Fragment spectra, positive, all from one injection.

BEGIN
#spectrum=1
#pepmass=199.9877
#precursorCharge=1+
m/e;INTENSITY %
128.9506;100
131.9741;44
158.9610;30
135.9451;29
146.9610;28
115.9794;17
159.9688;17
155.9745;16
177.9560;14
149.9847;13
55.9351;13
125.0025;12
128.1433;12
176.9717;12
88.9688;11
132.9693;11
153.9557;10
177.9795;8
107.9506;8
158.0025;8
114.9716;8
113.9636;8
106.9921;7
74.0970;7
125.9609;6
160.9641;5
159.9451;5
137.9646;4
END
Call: Reads as inorganic or metal-containing ion. Retention time: 1.1 min.

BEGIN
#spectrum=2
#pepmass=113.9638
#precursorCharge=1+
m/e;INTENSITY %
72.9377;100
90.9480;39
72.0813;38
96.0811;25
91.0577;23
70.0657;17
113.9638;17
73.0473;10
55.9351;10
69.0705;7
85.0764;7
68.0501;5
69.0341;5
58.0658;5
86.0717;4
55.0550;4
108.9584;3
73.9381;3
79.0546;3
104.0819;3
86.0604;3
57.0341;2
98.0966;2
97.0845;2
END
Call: Likely iron adduct ion: FeC2H4NO+. This scan alone may not settle the call. Retention time: 1.1 min.

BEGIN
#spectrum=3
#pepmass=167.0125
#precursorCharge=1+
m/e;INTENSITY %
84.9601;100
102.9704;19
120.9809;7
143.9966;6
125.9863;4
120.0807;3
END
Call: Reads as inorganic or metal-containing ion. Retention time: 1.1 min.

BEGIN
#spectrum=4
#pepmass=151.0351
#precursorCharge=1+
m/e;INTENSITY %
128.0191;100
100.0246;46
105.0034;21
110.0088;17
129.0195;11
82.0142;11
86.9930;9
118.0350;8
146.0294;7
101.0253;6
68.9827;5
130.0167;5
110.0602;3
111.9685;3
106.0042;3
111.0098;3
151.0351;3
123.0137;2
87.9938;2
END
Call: Likely magnesium adduct ion: MgC5H7N2O2+. Retention time: 1.1 min.

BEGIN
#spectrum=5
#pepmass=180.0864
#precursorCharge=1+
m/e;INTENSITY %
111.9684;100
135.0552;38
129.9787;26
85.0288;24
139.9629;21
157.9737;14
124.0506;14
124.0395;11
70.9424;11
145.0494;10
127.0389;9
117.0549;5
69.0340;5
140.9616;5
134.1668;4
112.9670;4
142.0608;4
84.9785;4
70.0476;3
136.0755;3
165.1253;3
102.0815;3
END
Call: C6H14NO5+; most likely C6H10O5 as [M+NH4]+. No structure assigned. Much of the strong signal is not assigned to this ion. Retention time: 1.1 min.

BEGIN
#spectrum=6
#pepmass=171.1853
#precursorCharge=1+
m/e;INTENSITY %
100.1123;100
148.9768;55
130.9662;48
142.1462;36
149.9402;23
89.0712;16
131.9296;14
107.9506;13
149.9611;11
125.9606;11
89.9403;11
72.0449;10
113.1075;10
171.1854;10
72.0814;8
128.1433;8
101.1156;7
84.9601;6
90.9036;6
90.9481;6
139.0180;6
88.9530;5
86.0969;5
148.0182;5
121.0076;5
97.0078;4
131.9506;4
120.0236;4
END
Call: C10H23N2+; most likely C10H22N2 as [M+H]+. No structure assigned. Much of the strong signal is not assigned to this ion. Retention time: 1.1 min.

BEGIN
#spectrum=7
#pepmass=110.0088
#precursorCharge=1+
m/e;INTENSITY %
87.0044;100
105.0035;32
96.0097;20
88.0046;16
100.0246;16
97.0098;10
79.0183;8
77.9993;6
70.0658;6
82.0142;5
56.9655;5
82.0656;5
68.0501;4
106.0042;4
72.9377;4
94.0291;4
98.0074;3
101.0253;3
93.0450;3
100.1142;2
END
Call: Likely magnesium adduct ion: MgC3H4NO2+. Retention time: 1.1 min.

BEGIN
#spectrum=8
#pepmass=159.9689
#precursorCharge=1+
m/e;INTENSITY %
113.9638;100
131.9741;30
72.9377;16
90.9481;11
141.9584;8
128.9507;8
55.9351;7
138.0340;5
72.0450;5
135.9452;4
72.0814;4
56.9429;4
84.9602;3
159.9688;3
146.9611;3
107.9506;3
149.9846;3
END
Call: Reads as inorganic or metal-containing ion. Retention time: 1.2 min.

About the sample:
Source: Homo sapiens
MS platform: Q Exactive
This injection: material: blood plasma
Project: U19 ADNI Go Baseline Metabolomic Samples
